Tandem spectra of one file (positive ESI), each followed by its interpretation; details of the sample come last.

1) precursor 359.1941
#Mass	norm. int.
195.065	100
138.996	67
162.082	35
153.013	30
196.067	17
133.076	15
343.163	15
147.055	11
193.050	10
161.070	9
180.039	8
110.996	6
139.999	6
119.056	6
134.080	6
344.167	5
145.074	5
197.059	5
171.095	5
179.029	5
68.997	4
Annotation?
Fragments with one fitting formula: 147.055 C8H7N2O+, 133.076 C8H9N2+. Formula: undetermined. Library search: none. RT 333 s.

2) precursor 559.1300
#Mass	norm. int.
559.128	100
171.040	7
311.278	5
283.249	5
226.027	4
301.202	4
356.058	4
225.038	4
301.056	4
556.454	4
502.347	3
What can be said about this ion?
Tentative composition C26H25ClN6NaO3S+. This scan alone may not settle the call. Estimated probability 0.69. RT 375 s.
Candidates for C26H25ClN6O3S [M+Na]+, with the chance of each: N#CCCN(C1CCCC1)S(=O)(=O)c1ccc(Nc2ncc3c(n2)-c2ccc(Cl)cc2NC(=O)C3)cc1 (0.08) | [C-]#[N+]CCN(C1CCCC1)S(=O)(=O)c1ccc(Nc2ncc3c(n2)-c2ccc(Cl)cc2NC(=O)C3)cc1 (0.03) | none of these (0.89)
Annotated peaks: 225.038 C9H6N4NaO2+ | 301.056 C16H14ClN2S+ | 559.128 C26H25ClN6NaO3S+ (precursor)

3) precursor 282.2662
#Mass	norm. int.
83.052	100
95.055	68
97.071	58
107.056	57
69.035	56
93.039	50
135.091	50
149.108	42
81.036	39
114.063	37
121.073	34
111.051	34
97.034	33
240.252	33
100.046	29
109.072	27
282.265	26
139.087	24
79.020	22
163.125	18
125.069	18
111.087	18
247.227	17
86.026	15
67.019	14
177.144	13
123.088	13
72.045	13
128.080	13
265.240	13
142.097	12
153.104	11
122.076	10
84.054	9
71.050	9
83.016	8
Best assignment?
Formula: undetermined. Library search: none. RT 361 s.

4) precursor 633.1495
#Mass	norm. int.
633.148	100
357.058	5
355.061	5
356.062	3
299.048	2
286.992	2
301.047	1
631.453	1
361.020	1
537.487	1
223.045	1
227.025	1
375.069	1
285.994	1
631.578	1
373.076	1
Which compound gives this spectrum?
Candidate ion formulas, none certain: C30H30KN2O11+ 0.23. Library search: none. RT 393 s.

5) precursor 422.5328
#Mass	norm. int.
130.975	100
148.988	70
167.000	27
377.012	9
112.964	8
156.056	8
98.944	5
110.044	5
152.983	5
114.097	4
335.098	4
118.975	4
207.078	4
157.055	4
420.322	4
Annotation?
Likely inorganic or metal-containing ion. Estimated probability 0.80. RT 296 s.

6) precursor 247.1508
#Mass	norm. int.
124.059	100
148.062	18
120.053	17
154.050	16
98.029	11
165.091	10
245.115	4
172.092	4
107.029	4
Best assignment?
Formula: undetermined. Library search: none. RT 367 s.

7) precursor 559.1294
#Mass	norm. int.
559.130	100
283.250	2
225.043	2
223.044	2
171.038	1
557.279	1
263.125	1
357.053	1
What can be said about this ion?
Tentative composition C26H25ClN6NaO3S+. This scan alone may not settle the call. Estimated probability 0.69. RT 372 s.
Candidates for C26H25ClN6O3S [M+Na]+, with the chance of each: N#CCCN(C1CCCC1)S(=O)(=O)c1ccc(Nc2ncc3c(n2)-c2ccc(Cl)cc2NC(=O)C3)cc1 (0.08) | [C-]#[N+]CCN(C1CCCC1)S(=O)(=O)c1ccc(Nc2ncc3c(n2)-c2ccc(Cl)cc2NC(=O)C3)cc1 (0.03) | none of these (0.89)

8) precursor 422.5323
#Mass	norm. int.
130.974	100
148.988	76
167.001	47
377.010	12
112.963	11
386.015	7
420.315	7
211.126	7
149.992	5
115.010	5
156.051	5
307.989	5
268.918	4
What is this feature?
Likely inorganic or metal-containing ion. Estimated probability 0.80. RT 300 s.

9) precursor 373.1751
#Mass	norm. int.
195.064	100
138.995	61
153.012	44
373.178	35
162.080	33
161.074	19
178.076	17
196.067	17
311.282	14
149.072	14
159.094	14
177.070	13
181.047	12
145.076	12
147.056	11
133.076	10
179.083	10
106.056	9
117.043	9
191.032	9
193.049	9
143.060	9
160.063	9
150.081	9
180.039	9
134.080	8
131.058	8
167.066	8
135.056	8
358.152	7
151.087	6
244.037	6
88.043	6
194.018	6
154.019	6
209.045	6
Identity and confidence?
Fragments with one fitting formula: 151.087 C8H11N2O+, 145.076 C9H9N2+, 143.060 C9H7N2+, 133.076 C8H9N2+. Formula: undetermined. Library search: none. RT 339 s.

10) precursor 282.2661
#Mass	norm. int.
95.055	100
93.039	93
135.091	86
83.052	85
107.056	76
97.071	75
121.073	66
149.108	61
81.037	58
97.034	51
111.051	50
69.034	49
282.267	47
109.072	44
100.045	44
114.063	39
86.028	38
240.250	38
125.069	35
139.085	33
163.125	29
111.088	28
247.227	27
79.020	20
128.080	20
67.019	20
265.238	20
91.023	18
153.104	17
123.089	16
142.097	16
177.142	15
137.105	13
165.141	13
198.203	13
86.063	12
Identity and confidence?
Mass differences fit NH3 to 265.238. Formula: undetermined. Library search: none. RT 360 s.

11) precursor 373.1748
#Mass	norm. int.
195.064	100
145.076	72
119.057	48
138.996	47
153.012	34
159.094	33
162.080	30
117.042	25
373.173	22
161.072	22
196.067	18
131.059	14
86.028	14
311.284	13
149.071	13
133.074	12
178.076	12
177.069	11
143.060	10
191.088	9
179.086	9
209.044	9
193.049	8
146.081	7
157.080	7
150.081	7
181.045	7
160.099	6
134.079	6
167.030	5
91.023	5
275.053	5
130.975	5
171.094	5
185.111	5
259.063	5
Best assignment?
Fragments with one fitting formula: 145.076 C9H9N2+, 143.060 C9H7N2+. Formula: undetermined. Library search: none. RT 341 s.

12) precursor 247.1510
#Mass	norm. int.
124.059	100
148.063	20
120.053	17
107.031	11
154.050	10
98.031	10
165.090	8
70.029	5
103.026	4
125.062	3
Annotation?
Formula: undetermined. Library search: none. RT 372 s.

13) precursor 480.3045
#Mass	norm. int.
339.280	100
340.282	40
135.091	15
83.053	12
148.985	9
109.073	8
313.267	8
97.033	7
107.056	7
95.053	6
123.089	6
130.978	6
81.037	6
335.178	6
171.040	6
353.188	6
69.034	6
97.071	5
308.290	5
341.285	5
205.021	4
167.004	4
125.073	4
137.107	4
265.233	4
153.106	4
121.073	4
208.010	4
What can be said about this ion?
Fragments with one fitting formula: 171.040 C6H7N2O4+, 135.091 C8H11N2+. Formula: undetermined. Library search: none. RT 301 s.

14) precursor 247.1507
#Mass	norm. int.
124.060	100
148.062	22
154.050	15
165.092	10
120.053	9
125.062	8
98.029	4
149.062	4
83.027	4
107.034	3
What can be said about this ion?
Formula: undetermined. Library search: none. RT 383 s.

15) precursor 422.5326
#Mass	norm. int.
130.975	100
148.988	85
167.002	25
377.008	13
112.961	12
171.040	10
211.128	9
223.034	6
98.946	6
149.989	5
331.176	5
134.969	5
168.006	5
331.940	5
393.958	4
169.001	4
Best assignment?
Likely inorganic or metal-containing ion. Estimated probability 0.80. RT 294 s.

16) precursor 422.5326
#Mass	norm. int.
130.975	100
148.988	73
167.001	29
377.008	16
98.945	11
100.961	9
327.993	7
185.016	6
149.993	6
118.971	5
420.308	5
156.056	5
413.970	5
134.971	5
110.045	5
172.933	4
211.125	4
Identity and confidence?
Likely inorganic or metal-containing ion. Estimated probability 0.80. RT 298 s.

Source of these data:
Study organism: Skin microbe isolates
Instrument: impact HD
This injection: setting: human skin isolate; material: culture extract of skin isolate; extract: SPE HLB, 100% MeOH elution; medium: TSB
Title: Human Skin Microbiome Isolates
Tags: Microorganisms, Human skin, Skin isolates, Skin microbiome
